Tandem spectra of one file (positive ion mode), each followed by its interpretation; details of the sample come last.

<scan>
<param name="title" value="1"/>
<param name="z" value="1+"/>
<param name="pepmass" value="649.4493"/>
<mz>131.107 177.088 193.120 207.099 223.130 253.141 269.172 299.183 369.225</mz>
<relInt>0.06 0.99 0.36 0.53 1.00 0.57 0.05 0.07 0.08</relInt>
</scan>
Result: Ion formula probably C32H66NaO11+. Another ion of the same compound would help confirm this. Retention time: 456 s.
Peaks: 131.107 = C7H15O2+ | 269.172 = C13H26NaO4+ | 299.183 = C14H28NaO5+

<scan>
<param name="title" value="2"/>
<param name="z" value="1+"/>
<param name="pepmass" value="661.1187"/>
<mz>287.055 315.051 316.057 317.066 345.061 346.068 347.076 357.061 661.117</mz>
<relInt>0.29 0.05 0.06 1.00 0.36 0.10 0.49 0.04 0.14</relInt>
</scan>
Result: Tentative formulas, best first: C33H25O15+ (score 0.86, explains 90%). Top candidate: [M+H]+ of C33H24O15. Assuming C33H25O15+: fragments: 357.061 C18H13O8+, 347.076 C17H15O8+, 345.061 C17H13O8+, 317.066 C16H13O7+, 315.051 C16H11O7+, 287.055 C15H11O6+. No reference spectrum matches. Retention time: 445 s.

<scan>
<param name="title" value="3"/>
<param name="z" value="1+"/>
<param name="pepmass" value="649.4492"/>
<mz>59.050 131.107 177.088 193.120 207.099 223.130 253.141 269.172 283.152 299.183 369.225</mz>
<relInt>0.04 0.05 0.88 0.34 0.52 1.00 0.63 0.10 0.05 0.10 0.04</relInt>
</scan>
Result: Tentative formulas, best first: C32H66NaO11+ (score 0.17, explains 97%). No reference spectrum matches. Retention time: 448 s.

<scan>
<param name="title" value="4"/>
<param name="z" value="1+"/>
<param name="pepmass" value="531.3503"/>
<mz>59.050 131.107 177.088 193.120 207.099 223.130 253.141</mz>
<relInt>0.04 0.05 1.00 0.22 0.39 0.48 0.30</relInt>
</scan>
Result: Tentative formulas, best first: C26H52NaO9+ (score 0.31, explains 100%). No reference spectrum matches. Retention time: 451 s.

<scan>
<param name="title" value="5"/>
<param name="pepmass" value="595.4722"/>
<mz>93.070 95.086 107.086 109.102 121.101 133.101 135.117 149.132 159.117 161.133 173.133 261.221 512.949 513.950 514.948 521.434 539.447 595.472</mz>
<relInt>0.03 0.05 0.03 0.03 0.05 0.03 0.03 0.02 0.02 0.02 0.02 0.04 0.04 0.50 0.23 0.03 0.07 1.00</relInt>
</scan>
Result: The ion is C39H63O4+. This scan alone may not settle the call. Retention time: 454 s.

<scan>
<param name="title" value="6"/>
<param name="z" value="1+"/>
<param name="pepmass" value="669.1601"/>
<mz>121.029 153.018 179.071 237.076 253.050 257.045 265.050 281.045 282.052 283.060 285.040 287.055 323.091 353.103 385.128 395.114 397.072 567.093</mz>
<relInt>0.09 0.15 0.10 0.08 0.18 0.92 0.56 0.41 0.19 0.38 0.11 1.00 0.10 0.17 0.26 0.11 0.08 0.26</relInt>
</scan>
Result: Ion formula probably C36H29O13+. Retention time: 443 s.
Peaks: 121.029 = C7H5O2+ | 153.018 = C7H5O4+ | 179.071 = C10H11O3+ | 237.076 = C12H13O5+ | 253.050 = C15H9O4+ | 257.045 = C14H9O5+ | 265.050 = C16H9O4+ | 281.045 = C16H9O5+ | 282.052 = C16H10O5+• | 283.060 = C16H11O5+ | 285.040 = C15H9O6+ | 287.055 = C15H11O6+ | 323.091 = C19H15O5+ | 353.103 = C20H17O6+ | 385.128 = C21H21O7+ | 395.114 = C22H19O7+ | 397.072 = C24H13O6+ | 567.093 = C31H19O11+ loss of C5H10O2
Possible structures for C36H28O13 [M+H]+ (probability): Jacarelhyperol A, CC1(C)C=Cc2c(cc(O)c3c(=O)c4ccc(OC5c6c(cc(O)c7c(=O)c8ccc(O)c(O)c8oc67)OC5C(C)(C)O)c(O)c4oc23)O1: 29% | other: 71%

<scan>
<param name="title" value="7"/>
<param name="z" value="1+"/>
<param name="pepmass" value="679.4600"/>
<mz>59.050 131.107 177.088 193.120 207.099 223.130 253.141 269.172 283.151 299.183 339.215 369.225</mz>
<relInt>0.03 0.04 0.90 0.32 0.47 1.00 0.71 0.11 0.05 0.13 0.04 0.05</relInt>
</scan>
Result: Likely PPG (11), CC(O)COC(C)COC(C)COC(C)COC(C)COC(C)COC(C)COC(C)COC(C)COC(C)COC(C)CO (C33H68O12, [M+Na]+). Another ion of the same compound would help confirm this. Retention time: 456 s.
Peaks: 131.107 = C7H15O2+ | 269.172 = C13H26NaO4+ | 299.183 = C14H28NaO5+

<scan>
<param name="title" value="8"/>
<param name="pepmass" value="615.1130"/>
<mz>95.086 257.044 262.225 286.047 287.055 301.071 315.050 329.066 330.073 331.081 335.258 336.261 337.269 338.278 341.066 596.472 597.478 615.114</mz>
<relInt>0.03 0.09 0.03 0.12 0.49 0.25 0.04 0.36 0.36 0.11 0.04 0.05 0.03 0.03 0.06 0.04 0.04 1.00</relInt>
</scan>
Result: Ion formula probably C32H23O13+. This scan alone may not settle the call. Retention time: 457 s.
Peaks: 257.044 = C14H9O5+ | 286.047 = C15H10O6+• | 287.055 = C15H11O6+ | 301.071 = C16H13O6+ | 315.050 = C16H11O7+ | 329.066 = C17H13O7+ | 330.073 = C17H14O7+• | 331.081 = C17H15O7+ | 341.066 = C18H13O7+ | 615.114 = C32H23O13+ (precursor)
Possible structures for C32H22O13 [M+H]+ (probability): COc1cc(O)c2c(=O)c(O)c(-c3ccc(Oc4ccc(-c5oc6cc(O)cc(O)c6c(=O)c5O)cc4OC)c(O)c3)oc2c1: 24% | COc1c(-c2ccc(O)c(O)c2)oc2c(-c3c(-c4oc5cc(O)cc(O)c5c(=O)c4OC)ccc(O)c3O)c(O)ccc2c1=O (in silico): 3% | other: 73%

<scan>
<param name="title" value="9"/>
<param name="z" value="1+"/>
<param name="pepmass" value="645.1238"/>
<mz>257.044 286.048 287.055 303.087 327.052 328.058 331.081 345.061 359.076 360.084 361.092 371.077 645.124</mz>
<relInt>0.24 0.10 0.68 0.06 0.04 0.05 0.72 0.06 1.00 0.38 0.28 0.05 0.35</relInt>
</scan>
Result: C33H25O14+; most likely C33H24O14 as [M+H]+. No structure assigned. Class: Flavonoids. This scan alone may not settle the call. Retention time: 455 s.
Peaks: 257.044 = C14H9O5+ | 287.055 = C15H11O6+ | 303.087 = C16H15O6+ | 327.052 = C17H11O7+ | 331.081 = C17H15O7+ | 345.061 = C17H13O8+ | 359.076 = C18H15O8+ | 360.084 = C18H16O8+• | 361.092 = C18H17O8+ | 371.077 = C19H15O8+ | 645.124 = C33H25O14+ (precursor)

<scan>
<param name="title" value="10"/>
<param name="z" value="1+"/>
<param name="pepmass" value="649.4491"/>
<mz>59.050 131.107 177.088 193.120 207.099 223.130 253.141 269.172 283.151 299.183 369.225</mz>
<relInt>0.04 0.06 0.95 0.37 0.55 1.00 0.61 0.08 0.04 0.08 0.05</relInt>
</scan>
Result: Small ions: 131.107 C7H15O2+. Tentative formulas, best first: C32H66NaO11+ (score 0.11, explains 96%). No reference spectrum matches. Retention time: 450 s.

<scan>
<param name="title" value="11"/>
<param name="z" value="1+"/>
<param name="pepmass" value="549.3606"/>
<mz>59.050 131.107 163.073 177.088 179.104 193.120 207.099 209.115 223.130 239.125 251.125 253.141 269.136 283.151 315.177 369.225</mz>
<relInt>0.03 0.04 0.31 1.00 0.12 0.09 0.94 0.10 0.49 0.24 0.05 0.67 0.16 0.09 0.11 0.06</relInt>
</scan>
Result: Tentative formulas, best first: C26H54NaO10+ (score 0.17, explains 93%). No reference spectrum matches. Retention time: 452 s.

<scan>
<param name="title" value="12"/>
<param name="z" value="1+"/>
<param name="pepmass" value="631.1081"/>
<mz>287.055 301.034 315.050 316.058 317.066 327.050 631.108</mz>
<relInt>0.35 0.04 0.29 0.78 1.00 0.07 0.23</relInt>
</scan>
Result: Ion formula probably C32H23O14+. Class: Flavonoids. Retention time: 446 s.
Peaks: 287.055 = C15H11O6+ | 301.034 = C15H9O7+ | 315.050 = C16H11O7+ | 316.058 = C16H12O7+• | 317.066 = C16H13O7+ | 327.050 = C17H11O7+ | 631.108 = C32H23O14+ (precursor)

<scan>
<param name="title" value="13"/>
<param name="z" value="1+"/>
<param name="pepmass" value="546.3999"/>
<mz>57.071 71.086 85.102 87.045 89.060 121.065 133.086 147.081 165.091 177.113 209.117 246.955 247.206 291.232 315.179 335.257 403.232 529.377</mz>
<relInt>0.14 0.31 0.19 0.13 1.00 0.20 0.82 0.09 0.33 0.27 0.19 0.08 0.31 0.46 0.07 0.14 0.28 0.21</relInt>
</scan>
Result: Tentatively CCCCCCCCCc1ccc(OCCOCCOCCOCCOCCOCCOCCO)cc1 or a related isomer (C29H52O8, [M+NH4]+). Class: Benzene and substituted derivatives. Retention time: 440 s.
Peaks: 57.071 = C4H9+ | 71.086 = C5H11+ | 85.102 = C6H13+ | 87.045 = C4H7O2+ | 121.065 = C8H9O+ | 147.081 = C10H11O+ | 165.091 = C10H13O2+ | 209.117 = C12H17O3+ | 247.206 = C17H27O+ | 291.232 = C19H31O2+ | 403.232 = C20H35O8+ loss of C9H21N
Possible structures for C29H52O8 [M+NH4]+ (probability): CCCCCCCCCc1ccc(OCCOCCOCCOCCOCCOCCOCCO)cc1: 22% | CCCCCCC(C)(C)c1ccc(OCCOCCOCCOCCOCCOCCOCCO)cc1: 18% | other: 60%

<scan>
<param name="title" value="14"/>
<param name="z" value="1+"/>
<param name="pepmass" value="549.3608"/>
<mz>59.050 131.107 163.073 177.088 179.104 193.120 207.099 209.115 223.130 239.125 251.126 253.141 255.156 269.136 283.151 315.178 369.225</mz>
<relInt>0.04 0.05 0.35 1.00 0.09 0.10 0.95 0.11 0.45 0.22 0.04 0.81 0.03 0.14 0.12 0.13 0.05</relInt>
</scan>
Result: Small ions: 131.107 C7H15O2+. Tentative formulas, best first: C26H54NaO10+ (score 0.16, explains 94%). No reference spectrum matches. Retention time: 449 s.

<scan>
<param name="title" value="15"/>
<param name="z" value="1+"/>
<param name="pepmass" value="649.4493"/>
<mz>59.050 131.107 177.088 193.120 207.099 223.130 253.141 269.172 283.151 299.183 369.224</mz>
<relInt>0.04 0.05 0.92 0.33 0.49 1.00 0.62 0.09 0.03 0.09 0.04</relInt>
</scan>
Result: Small ions: 131.107 C7H15O2+. Tentative formulas, best first: C32H66NaO11+ (score 0.15, explains 95%). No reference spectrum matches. Retention time: 444 s.

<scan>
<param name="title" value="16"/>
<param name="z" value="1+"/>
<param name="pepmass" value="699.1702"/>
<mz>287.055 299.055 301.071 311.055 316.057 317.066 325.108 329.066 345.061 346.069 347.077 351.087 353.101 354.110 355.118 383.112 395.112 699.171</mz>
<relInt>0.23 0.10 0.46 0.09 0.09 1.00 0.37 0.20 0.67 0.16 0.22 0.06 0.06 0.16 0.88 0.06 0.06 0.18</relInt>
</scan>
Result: C37H31O14+; most likely C37H30O14 as [M+H]+. No structure assigned. This scan alone may not settle the call. Retention time: 453 s.
Peaks: 287.055 = C15H11O6+ | 299.055 = C16H11O6+ | 301.071 = C16H13O6+ | 311.055 = C17H11O6+ | 317.066 = C16H13O7+ | 325.108 = C19H17O5+ | 329.066 = C17H13O7+ | 345.061 = C17H13O8+ | 346.069 = C17H14O8+• | 347.077 = C17H15O8+ | 351.087 = C20H15O6+ | 353.101 = C20H17O6+ | 354.110 = C20H18O6+• | 355.118 = C20H19O6+ | 383.112 = C21H19O7+ | 395.112 = C22H19O7+ | 699.171 = C37H31O14+ (precursor)

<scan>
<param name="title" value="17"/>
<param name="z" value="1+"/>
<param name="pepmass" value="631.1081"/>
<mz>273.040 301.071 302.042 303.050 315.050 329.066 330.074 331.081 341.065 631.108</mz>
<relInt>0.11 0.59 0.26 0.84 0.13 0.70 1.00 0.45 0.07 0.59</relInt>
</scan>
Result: C32H23O14+; most likely C32H22O14 as [M+H]+. No structure assigned. Class: Flavonoids. This scan alone may not settle the call. Retention time: 450 s.
Peaks: 273.040 = C14H9O6+ | 301.071 = C16H13O6+ | 302.042 = C15H10O7+• | 303.050 = C15H11O7+ | 315.050 = C16H11O7+ | 329.066 = C17H13O7+ | 330.074 = C17H14O7+• | 331.081 = C17H15O7+ | 341.065 = C18H13O7+ | 631.108 = C32H23O14+ (precursor)

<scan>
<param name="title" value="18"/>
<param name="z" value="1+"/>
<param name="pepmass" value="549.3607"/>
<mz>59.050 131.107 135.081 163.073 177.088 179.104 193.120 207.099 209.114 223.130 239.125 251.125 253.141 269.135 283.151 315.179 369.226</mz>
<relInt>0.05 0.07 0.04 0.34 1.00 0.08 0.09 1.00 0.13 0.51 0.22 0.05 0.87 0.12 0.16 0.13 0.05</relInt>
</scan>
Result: Tentative formulas, best first: C26H54NaO10+ (score 0.08, explains 95%). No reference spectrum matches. Retention time: 446 s.

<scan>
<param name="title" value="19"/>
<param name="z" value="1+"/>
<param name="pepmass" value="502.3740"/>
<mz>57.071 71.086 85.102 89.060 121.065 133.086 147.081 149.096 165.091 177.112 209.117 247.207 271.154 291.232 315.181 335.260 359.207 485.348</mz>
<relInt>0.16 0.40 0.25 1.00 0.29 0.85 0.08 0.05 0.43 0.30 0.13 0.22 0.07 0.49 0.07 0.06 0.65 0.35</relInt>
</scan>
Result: Tentatively CCCCCCCCCc1ccc(OCCOCCOCCOCCOCCOCCO)cc1 or a related isomer (C27H48O7, [M+NH4]+). Class: Benzene and substituted derivatives. Retention time: 441 s.
Peaks: 57.071 = C4H9+ | 71.086 = C5H11+ | 85.102 = C6H13+ | 121.065 = C8H9O+ | 147.081 = C10H11O+ | 149.096 = C10H13O+ | 165.091 = C10H13O2+ | 209.117 = C12H17O3+ | 247.207 = C17H27O+ | 271.154 = C14H23O5+ | 315.181 = C16H27O6+ loss of C11H25NO | 359.207 = C18H31O7+ loss of C9H21N | 485.348 = C27H49O7+ loss of NH3
Possible structures for C27H48O7 [M+NH4]+ (probability): CCCCCCC(C)(C)c1ccc(OCCOCCOCCOCCOCCOCCO)cc1: 21% | CCCCCCCCCc1ccc(OCCOCCOCCOCCOCCOCCO)cc1: 14% | other: 65%

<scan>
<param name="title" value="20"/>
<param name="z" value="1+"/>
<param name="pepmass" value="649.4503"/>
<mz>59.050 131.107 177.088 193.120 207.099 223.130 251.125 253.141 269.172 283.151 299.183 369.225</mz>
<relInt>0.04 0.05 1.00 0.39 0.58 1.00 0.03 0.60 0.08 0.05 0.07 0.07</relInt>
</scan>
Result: Ion formula probably C32H66NaO11+. Another ion of the same compound would help confirm this. Retention time: 452 s.
Peaks: 59.050 = C3H7O+ | 131.107 = C7H15O2+ | 269.172 = C13H26NaO4+ | 299.183 = C14H28NaO5+

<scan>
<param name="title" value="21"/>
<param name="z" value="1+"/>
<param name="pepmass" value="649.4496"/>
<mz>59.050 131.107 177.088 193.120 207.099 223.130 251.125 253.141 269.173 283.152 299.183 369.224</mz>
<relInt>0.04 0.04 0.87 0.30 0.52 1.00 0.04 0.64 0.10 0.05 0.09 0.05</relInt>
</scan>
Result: Tentative formulas, best first: C32H66NaO11+ (score 0.30, explains 91%). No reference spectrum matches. Retention time: 443 s.

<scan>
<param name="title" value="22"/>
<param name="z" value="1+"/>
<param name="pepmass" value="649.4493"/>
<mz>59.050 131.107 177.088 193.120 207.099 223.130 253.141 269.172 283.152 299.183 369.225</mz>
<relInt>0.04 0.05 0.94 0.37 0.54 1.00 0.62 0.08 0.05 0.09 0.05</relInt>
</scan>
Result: Tentative formulas, best first: C32H66NaO11+ (score 0.14, explains 95%). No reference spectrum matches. Retention time: 449 s.

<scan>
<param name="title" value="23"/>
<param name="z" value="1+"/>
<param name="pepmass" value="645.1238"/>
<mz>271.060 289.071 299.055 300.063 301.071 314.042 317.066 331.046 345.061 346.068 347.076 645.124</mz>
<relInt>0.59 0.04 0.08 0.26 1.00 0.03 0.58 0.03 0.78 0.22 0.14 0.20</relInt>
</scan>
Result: Tentative formulas, best first: C33H25O14+ (score 0.62, explains 100%). Top candidate: [M+H]+ of C33H24O14. Assuming C33H25O14+: main product ions: 347.076 C17H15O8+, 345.061 C17H13O8+, 317.066 C16H13O7+, 301.071 C16H13O6+, 299.055 C16H11O6+, 271.060 C15H11O5+. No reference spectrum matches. Retention time: 451 s.

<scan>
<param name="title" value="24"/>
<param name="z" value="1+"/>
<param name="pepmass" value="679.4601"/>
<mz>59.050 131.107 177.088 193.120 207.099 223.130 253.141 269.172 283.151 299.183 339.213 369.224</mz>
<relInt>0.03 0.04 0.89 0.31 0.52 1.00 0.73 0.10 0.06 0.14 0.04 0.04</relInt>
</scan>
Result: Likely PPG (11), CC(O)COC(C)COC(C)COC(C)COC(C)COC(C)COC(C)COC(C)COC(C)COC(C)COC(C)CO (C33H68O12, [M+Na]+). Another ion of the same compound would help confirm this. Retention time: 457 s.
Peaks: 131.107 = C7H15O2+ | 269.172 = C13H26NaO4+ | 299.183 = C14H28NaO5+

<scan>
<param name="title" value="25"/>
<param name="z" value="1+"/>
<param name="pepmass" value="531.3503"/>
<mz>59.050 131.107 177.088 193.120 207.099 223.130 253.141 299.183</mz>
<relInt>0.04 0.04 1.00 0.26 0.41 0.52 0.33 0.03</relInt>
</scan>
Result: Tentative formulas, best first: C26H52NaO9+ (score 0.30, explains 100%). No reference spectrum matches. Retention time: 449 s.

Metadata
Source: Podophyllum peltatum
MS platform: Orbitrap Fusion
Study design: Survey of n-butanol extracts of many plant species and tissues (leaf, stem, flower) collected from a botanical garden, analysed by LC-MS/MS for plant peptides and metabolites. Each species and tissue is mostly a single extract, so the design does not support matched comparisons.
Setting: botanical garden, adult live plants
Material: stem
Dataset: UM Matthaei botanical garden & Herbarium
